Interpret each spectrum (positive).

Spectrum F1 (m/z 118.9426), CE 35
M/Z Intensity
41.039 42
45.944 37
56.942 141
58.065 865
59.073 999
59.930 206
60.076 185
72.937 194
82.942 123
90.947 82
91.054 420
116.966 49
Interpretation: Losses from the precursor: CH2O2 to 72.937. Formula: undetermined. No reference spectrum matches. It comes off at 0.7 min.

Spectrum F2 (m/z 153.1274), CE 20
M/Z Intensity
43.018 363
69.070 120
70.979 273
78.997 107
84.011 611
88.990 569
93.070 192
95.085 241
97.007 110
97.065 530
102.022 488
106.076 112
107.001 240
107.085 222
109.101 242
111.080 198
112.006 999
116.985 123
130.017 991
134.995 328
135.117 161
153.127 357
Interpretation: Composition C10H17O+; not identified further. Much of the strong signal is not assigned to this ion. The spectrum may be mixed. It comes off at 0.9 min.

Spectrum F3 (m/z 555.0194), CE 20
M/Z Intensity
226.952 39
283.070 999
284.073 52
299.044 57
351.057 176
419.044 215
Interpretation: Ranked ion formulas (unconfirmed): C12H21N4O15P2S+ 0.10. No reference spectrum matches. It comes off at 1.1 min.

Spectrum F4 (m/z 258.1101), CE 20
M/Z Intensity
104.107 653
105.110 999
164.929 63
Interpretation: Best ion formula, uncertain: C8H21NO6P+. Much of the strong signal is not assigned to this ion. It comes off at 1.2 min.

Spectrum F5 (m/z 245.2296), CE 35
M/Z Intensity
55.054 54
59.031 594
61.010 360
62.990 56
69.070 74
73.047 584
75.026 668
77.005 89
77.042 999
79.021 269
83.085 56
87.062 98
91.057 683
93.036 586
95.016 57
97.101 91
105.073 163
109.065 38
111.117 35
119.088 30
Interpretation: Ranked ion formulas (unconfirmed): C15H33S+ 0.10. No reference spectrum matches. It comes off at 1.5 min.

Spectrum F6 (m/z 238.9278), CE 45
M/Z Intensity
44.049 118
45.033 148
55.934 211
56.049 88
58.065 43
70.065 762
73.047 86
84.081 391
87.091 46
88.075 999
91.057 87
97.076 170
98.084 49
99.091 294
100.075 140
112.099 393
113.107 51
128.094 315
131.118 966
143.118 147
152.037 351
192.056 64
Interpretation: Formula: undetermined. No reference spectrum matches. The spectrum may be mixed. It comes off at 1.5 min.

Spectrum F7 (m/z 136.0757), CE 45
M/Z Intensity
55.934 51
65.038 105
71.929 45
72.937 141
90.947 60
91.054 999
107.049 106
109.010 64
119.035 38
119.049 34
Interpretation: Losses from the precursor: CH3NO to 91.054. Fragments with one fitting formula: 107.049 C7H7O+, 91.054 C7H7+, 65.038 C5H5+. Formula: undetermined. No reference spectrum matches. It comes off at 2.1 min.

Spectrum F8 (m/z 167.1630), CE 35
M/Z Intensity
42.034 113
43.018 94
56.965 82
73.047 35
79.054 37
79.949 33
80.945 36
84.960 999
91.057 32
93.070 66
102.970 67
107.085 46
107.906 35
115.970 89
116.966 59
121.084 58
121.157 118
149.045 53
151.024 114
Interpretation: Formula: undetermined. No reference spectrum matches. The spectrum may be mixed. It comes off at 2.8 min.

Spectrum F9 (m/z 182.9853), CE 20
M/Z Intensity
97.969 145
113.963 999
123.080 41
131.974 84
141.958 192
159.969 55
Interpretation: Likely inorganic or metal-containing ion. (p = 0.80). It comes off at 3.9 min.

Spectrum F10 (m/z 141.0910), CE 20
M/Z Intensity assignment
43.018 999 C2H3O+ (loss of C6H10O)
81.945 32
82.014 135
95.085 191 C7H11+ (loss of CH2O2)
99.080 88 C6H11O+ (loss of C2H2O)
99.955 33
100.024 158
116.966 64
117.966 162
123.080 84 C8H11O+ (loss of H2O)
141.091 54 C8H13O2+ (precursor)
Interpretation: Likely formula C8H12O2 ([M+H]+, ion C8H13O2+). (p = 0.78). It comes off at 9.6 min.

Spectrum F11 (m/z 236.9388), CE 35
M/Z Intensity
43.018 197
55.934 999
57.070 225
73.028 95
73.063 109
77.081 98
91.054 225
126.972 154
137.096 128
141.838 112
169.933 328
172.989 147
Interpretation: Likely inorganic or metal-containing ion. (p = 0.80). It comes off at 10.0 min.

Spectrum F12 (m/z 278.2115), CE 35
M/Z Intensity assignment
55.934 74
58.065 178 C3H8N+
91.054 999 C7H7+ (loss of C10H21NO2)
97.065 154 C6H9O+ (loss of C11H19NO)
115.075 54 C6H11O2+ (loss of C11H17N)
169.933 130
186.149 223 C10H20NO2+ (loss of C7H8)
213.922 47
278.211 50 C17H28NO2+ (precursor)
Interpretation: Likely formula C17H28NO2 ([M]+, ion C17H28NO2+). (p = 0.84). It comes off at 10.6 min.
Ranked candidates for C17H28NO2 [M]+: C[N+](C)(CCCCCCCC(=O)O)Cc1ccccc1 (in silico), p=0.12; CCOC(=O)CCCCC[N+](C)(C)Cc1ccccc1 (in silico), p=0.06; other, p=0.82

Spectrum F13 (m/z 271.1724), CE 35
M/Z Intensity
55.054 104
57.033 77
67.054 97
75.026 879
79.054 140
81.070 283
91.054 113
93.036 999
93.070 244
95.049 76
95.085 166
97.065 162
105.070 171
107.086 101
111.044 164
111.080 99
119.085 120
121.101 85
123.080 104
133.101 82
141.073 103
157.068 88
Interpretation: Ranked ion formulas (unconfirmed): C15H27O2S+ 0.83. Under C15H27O2S+: main product ions: 157.068 C8H13OS+, 141.073 C8H13S+, 133.101 C10H13+, 123.080 C8H11O+, 121.101 C9H13+, 119.085 C9H11+, 111.080 C7H11O+, 111.044 C6H7O2+, 107.086 C8H11+, 105.070 C8H9+, 97.065 C6H9O+, 95.085 C7H11+, 95.049 C6H7O+, 93.070 C7H9+, 93.036 C3H9OS+, 91.054 C7H7+, 81.070 C6H9+, 79.054 C6H7+, 75.026 C3H7S+, 67.054 C5H7+, 57.033 C3H5O+, 55.054 C4H7+. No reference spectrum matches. The spectrum may be mixed. It comes off at 11.0 min.

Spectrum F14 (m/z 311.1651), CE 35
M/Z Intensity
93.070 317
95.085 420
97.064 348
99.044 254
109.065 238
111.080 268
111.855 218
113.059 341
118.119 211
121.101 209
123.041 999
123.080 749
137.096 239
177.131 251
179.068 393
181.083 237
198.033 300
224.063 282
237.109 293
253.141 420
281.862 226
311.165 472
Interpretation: Fragments with one fitting formula: 137.096 C9H13O+, 123.080 C8H11O+, 121.101 C9H13+, 113.059 C6H9O2+, 111.080 C7H11O+, 109.065 C7H9O+, 99.044 C5H7O2+, 97.064 C6H9O+, 95.085 C7H11+, 93.070 C7H9+. Formula: undetermined. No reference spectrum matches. The spectrum may be mixed. It comes off at 11.2 min.

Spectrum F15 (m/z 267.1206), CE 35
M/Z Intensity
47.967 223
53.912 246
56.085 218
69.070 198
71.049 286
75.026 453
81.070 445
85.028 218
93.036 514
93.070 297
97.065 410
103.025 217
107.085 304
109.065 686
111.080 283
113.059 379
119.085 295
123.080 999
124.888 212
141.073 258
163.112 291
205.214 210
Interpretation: Fragments with one fitting formula: 123.080 C8H11O+, 119.085 C9H11+, 113.059 C6H9O2+, 111.080 C7H11O+, 109.065 C7H9O+, 107.085 C8H11+, 97.065 C6H9O+, 93.070 C7H9+, 85.028 C4H5O2+, 81.070 C6H9+, 71.049 C4H7O+, 69.070 C5H9+. Formula: undetermined. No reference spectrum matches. It comes off at 11.4 min.

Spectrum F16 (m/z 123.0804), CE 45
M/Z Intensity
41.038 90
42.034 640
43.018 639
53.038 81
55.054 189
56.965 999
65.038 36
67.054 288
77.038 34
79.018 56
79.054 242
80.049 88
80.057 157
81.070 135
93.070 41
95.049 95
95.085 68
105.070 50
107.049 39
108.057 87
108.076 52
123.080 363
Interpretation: Likely formula C8H10O ([M+H]+, ion C8H11O+). It comes off at 11.6 min.

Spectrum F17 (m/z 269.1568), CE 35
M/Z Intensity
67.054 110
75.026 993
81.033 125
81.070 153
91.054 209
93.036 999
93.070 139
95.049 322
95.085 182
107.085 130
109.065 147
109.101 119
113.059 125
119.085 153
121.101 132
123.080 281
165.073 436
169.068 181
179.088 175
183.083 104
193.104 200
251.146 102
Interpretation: Losses from the precursor: H2O to 251.146. Ranked ion formulas (unconfirmed): C15H25O2S+ 0.84. Under C15H25O2S+: fragments: 251.146 C15H23OS+, 193.104 C12H17S+, 183.083 C10H15OS+, 179.088 C11H15S+, 169.068 C9H13OS+, 165.073 C10H13S+, 123.080 C8H11O+, 121.101 C9H13+, 119.085 C9H11+, 113.059 C6H9O2+, 109.101 C8H13+, 109.065 C7H9O+, 107.085 C8H11+, 95.085 C7H11+, 95.049 C6H7O+, 93.070 C7H9+, 93.036 C3H9OS+, 91.054 C7H7+, 81.070 C6H9+, 81.033 C5H5O+, 75.026 C3H7S+, 67.054 C5H7+. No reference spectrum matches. It comes off at 12.1 min.

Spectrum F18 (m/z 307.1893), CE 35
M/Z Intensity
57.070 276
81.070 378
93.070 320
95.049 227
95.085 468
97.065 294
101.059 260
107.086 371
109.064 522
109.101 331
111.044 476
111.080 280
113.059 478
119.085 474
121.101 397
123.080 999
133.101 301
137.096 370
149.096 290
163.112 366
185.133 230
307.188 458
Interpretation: Fragments with one fitting formula: 163.112 C11H15O+, 149.096 C10H13O+, 137.096 C9H13O+, 133.101 C10H13+, 123.080 C8H11O+, 121.101 C9H13+, 119.085 C9H11+, 113.059 C6H9O2+, 111.080 C7H11O+, 111.044 C6H7O2+, 109.101 C8H13+, 109.064 C7H9O+, 107.086 C8H11+, 101.059 C5H9O2+, 97.065 C6H9O+, 95.085 C7H11+, 95.049 C6H7O+, 93.070 C7H9+, 81.070 C6H9+, 57.070 C4H9+. Formula: undetermined. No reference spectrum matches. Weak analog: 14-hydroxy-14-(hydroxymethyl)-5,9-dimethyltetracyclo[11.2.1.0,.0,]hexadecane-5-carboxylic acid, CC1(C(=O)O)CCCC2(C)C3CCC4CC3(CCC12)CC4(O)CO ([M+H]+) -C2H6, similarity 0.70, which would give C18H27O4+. It comes off at 12.7 min.

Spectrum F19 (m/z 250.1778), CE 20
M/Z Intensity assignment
58.041 22
71.968 18
81.070 24 C6H9+ (loss of C7H16NNaO2)
86.941 16
90.053 16
107.085 21 C8H11+ (loss of C5H14NNaO2)
250.177 999 C13H25NNaO2+ (precursor)
Interpretation: Tentatively 13-aminotridec-8-enoic acid, NCCCCC=CCCCCCCC(=O)O or a related isomer (C13H25NO2, [M+Na]+). This ion alone may not settle the call. (p = 0.62). It comes off at 12.7 min.

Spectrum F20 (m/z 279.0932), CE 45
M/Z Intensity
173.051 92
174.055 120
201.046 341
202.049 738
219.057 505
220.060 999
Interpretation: Composition C18H16OP+; not identified further. Much of the strong signal is not assigned to this ion. It comes off at 12.8 min.

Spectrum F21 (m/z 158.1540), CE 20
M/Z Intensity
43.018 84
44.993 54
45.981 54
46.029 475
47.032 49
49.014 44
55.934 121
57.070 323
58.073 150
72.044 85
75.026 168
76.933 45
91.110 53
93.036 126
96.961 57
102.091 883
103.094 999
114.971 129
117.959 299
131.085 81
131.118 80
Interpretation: Best ion formula, uncertain: C9H20NO+. Much of the strong signal is not assigned to this ion. It comes off at 12.9 min.

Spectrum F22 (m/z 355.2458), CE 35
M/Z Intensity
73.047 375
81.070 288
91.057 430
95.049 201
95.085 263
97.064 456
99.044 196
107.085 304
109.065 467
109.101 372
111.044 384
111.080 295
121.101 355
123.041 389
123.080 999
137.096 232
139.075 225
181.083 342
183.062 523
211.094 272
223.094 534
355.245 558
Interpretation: Fragments with one fitting formula: 139.075 C8H11O2+, 137.096 C9H13O+, 123.080 C8H11O+, 121.101 C9H13+, 111.080 C7H11O+, 111.044 C6H7O2+, 109.101 C8H13+, 109.065 C7H9O+, 107.085 C8H11+, 99.044 C5H7O2+, 97.064 C6H9O+, 95.085 C7H11+, 95.049 C6H7O+, 81.070 C6H9+. Ranked ion formulas (unconfirmed): C18H36NaO5+ 0.17. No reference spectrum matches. It comes off at 13.0 min.

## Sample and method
Sample origin: Homo sapiens
Instrument: Thermo Orbitrap Fusion Lumos Tribrid
Health: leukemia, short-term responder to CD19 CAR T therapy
Material: CAR-T cells
Method: reversed-phase positive mode
Treatment: rapamycin (mTOR inhibitor)
Sample: outcome: Short term responders
Data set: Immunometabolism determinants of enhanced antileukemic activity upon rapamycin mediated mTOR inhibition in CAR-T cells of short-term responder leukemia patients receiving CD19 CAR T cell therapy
